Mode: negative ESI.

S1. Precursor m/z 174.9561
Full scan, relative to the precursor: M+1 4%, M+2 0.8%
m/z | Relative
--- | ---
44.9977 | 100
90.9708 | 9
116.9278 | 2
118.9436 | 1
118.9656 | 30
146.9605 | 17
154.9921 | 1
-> Likely inorganic or metal-containing ion. Estimated probability 0.80. Eluted at 7.8 min. Energy setting: 35.

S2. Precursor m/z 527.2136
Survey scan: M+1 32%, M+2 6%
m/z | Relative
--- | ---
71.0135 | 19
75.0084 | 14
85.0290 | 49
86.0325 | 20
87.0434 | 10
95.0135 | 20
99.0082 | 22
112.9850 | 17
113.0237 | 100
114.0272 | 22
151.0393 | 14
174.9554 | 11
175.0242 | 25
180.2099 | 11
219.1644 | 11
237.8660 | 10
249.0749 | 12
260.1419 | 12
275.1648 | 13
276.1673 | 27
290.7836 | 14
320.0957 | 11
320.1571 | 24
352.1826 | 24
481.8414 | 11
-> Likely formula C25H36O12 ([M-H]-, ion C25H35O12-). Estimated probability 0.75. Eluted at 7.8 min. Energy setting: 35.
Assigned peaks: 275.1648 C17H23O3-; 249.0749 C13H13O5-; 175.0242 C6H7O6-; 151.0393 C8H7O3-; 113.0237 C5H5O3-; 99.0082 C4H3O3-; 95.0135 C5H3O2-; 85.0290 C4H5O2-; 75.0084 C2H3O3-; 71.0135 C3H3O2-

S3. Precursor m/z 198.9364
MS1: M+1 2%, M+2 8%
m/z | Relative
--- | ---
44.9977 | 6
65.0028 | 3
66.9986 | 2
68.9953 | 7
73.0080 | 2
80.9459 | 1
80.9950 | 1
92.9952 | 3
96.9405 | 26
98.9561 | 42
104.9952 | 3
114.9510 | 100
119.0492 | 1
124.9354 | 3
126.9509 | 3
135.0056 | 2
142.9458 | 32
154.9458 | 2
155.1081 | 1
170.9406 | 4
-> Likely inorganic or metal-containing ion. Estimated probability 0.80. Eluted at 7.8 min. Energy setting: 35.

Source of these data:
Organism or sample type: Homo sapiens
Mass spectrometer: Thermo Orbitrap Fusion Lumos Tribrid
Treatment: CD19 CAR T cell therapy
Clinical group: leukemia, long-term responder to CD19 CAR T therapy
Method: reversed-phase negative
Time: day 28 after CAR T infusion
Material: bone marrow serum
Sample: sample source: Bone marrow serum
Data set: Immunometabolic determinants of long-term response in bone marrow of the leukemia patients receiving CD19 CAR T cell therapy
